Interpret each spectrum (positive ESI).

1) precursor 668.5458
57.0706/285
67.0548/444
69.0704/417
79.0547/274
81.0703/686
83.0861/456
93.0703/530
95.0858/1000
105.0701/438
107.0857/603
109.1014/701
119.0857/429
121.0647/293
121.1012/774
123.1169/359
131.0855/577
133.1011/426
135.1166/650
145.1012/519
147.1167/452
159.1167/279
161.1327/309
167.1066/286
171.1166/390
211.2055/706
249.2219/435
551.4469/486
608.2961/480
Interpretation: Fragments with one fitting formula: 171.1166 C13H15+, 161.1327 C12H17+, 159.1167 C12H15+, 147.1167 C11H15+, 145.1012 C11H13+, 133.1011 C10H13+, 131.0855 C10H11+, 123.1169 C9H15+, 121.0647 C8H9O+, 119.0857 C9H11+, 109.1014 C8H13+, 107.0857 C8H11+, 105.0701 C8H9+, 95.0858 C7H11+, 93.0703 C7H9+, 83.0861 C6H11+, 81.0703 C6H9+, 79.0547 C6H7+, 69.0704 C5H9+, 67.0548 C5H7+. No confident formula. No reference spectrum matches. Retention 7.3 min.

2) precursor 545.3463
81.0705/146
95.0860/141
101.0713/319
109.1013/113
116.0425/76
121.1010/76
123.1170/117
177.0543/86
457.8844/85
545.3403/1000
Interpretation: Fragments with one fitting formula: 123.1170 C9H15+, 109.1013 C8H13+, 101.0713 C4H9N2O+, 95.0860 C7H11+, 81.0705 C6H9+. No confident formula. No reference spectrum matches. Retention 7.4 min.

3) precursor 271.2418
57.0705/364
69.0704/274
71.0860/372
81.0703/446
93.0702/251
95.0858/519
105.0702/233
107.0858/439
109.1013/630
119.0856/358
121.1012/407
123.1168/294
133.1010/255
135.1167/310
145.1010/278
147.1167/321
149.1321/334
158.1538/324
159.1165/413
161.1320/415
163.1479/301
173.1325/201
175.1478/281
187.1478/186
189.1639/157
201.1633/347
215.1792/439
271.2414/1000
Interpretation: Fragments with one fitting formula: 173.1325 C13H17+, 163.1479 C12H19+, 159.1165 C12H15+, 149.1321 C11H17+, 147.1167 C11H15+, 145.1010 C11H13+, 133.1010 C10H13+, 123.1168 C9H15+, 119.0856 C9H11+, 109.1013 C8H13+, 107.0858 C8H11+, 105.0702 C8H9+, 95.0858 C7H11+, 93.0702 C7H9+, 81.0703 C6H9+, 71.0860 C5H11+, 69.0704 C5H9+. No confident formula. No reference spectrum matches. Retention 7.3 min.

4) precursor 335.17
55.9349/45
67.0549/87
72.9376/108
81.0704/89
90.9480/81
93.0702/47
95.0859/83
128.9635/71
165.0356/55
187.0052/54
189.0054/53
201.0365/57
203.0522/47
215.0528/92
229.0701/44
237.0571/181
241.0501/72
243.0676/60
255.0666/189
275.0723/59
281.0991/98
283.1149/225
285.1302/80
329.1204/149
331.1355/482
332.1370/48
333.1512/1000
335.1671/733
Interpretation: Fragments with one fitting formula: 95.0859 C7H11+, 81.0704 C6H9+, 67.0549 C5H7+. No confident formula. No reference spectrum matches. Retention 7.3 min.

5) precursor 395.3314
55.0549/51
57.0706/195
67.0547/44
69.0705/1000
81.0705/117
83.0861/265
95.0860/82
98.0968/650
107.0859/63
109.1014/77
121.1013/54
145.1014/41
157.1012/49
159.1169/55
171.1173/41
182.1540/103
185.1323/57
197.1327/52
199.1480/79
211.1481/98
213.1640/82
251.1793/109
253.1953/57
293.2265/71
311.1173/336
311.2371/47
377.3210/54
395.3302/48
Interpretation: Fragments with one fitting formula: 159.1169 C12H15+, 109.1014 C8H13+, 107.0859 C8H11+, 98.0968 C6H12N+, 95.0860 C7H11+, 83.0861 C6H11+, 81.0705 C6H9+. No confident formula. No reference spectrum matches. Retention 7.4 min.

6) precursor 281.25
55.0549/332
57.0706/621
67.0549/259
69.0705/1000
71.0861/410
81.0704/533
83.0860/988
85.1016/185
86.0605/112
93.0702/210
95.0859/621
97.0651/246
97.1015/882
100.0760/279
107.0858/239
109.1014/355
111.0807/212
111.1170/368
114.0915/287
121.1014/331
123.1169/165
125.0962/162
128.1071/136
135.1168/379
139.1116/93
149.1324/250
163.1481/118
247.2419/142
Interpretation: Fragments with one fitting formula: 81.0704 C6H9+, 71.0861 C5H11+, 69.0705 C5H9+, 67.0549 C5H7+. No confident formula. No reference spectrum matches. Retention 7.3 min.

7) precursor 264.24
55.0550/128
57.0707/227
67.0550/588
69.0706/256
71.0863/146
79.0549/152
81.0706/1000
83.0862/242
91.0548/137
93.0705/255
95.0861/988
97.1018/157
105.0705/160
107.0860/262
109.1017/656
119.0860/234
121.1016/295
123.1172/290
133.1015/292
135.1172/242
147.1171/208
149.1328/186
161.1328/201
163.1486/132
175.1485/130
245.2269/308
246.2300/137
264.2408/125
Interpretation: Ion formula C18H31O+; adduct and structure open. What was isolated is the M+1 isotope of that ion. (p = 0.98). Retention 7.4 min.

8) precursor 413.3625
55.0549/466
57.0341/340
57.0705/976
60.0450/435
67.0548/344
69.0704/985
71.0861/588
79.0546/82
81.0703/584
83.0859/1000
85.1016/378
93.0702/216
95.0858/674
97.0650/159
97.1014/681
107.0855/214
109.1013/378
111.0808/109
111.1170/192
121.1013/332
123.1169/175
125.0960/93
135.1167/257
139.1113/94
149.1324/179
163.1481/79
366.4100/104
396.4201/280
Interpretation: Fragments with one fitting formula: 163.1481 C12H19+, 149.1324 C11H17+, 125.0960 C8H13O+, 123.1169 C9H15+, 111.1170 C8H15+, 111.0808 C7H11O+, 109.1013 C8H13+, 107.0855 C8H11+, 97.1014 C7H13+, 97.0650 C6H9O+, 95.0858 C7H11+, 93.0702 C7H9+, 85.1016 C6H13+, 83.0859 C6H11+, 81.0703 C6H9+, 79.0546 C6H7+, 71.0861 C5H11+, 69.0704 C5H9+, 67.0548 C5H7+, 60.0450 C2H6NO+. No confident formula. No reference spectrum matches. Retention 7.3 min.

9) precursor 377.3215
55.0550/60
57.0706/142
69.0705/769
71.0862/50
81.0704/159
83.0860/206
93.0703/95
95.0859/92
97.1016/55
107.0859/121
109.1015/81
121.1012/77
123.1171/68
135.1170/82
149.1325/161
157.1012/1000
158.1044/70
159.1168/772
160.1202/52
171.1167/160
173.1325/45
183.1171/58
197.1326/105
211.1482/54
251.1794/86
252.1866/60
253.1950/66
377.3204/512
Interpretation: Fragments with one fitting formula: 171.1167 C13H15+, 159.1168 C12H15+, 157.1012 C12H13+, 149.1325 C11H17+, 123.1171 C9H15+, 109.1015 C8H13+, 107.0859 C8H11+, 97.1016 C7H13+, 95.0859 C7H11+, 93.0703 C7H9+, 83.0860 C6H11+, 81.0704 C6H9+, 71.0862 C5H11+, 69.0705 C5H9+. No confident formula. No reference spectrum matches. Retention 7.4 min.

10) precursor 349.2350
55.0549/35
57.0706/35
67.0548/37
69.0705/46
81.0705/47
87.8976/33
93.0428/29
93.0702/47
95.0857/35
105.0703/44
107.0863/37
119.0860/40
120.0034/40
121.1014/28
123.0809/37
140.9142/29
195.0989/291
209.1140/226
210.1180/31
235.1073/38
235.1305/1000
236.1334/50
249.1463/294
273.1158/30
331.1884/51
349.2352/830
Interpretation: No confident formula. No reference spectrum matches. Retention 7.3 min.

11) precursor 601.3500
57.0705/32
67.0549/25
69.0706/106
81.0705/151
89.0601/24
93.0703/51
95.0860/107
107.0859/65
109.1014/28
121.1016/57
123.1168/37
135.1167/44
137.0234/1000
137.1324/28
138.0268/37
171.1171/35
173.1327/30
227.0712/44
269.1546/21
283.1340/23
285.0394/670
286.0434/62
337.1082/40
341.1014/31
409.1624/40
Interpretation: Fragments with one fitting formula: 107.0859 C8H11+, 95.0860 C7H11+, 93.0703 C7H9+, 81.0705 C6H9+. No confident formula. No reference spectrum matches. Retention 7.4 min.

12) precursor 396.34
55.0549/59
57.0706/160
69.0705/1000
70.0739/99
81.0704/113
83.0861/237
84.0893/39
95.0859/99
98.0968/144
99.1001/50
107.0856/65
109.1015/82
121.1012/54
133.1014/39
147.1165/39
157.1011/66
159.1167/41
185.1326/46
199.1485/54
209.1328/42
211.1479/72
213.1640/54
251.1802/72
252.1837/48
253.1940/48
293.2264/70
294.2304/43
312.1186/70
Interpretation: Fragments with one fitting formula: 157.1011 C12H13+, 109.1015 C8H13+, 107.0856 C8H11+, 98.0968 C6H12N+, 95.0859 C7H11+, 83.0861 C6H11+, 81.0704 C6H9+. No confident formula. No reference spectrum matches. Retention 7.4 min.

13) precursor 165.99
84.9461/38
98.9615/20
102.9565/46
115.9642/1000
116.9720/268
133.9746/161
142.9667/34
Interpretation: Reads as inorganic or metal-containing ion. (p = 0.80). Retention 7.3 min.

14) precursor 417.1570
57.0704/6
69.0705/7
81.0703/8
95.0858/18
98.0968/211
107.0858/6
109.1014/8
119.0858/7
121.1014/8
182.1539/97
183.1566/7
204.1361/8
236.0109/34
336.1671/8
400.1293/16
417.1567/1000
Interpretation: Fragments with one fitting formula: 98.0968 C6H12N+, 95.0858 C7H11+. No confident formula. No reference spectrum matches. Retention 7.3 min.

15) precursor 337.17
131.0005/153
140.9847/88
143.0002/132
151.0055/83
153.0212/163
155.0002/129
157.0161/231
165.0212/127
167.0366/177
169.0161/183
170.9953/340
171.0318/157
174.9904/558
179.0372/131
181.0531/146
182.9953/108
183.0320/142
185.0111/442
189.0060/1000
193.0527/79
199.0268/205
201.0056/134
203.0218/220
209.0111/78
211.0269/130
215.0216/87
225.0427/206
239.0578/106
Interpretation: Probably not a sample metabolite as such: nickel adduct ion, NiC15H35O2S+. (p = 0.66). Retention 7.4 min.

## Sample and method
Organism: Euphorbiaceae
MS platform: Q-Exactive Plus
Study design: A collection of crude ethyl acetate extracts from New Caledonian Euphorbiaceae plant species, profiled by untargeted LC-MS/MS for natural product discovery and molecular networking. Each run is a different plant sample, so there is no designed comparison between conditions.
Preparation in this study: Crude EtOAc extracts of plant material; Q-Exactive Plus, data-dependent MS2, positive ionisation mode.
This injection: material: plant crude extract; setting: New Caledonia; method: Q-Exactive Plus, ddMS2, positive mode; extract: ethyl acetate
Dataset: New Caledonian Euphorbiaceae part1
Accession: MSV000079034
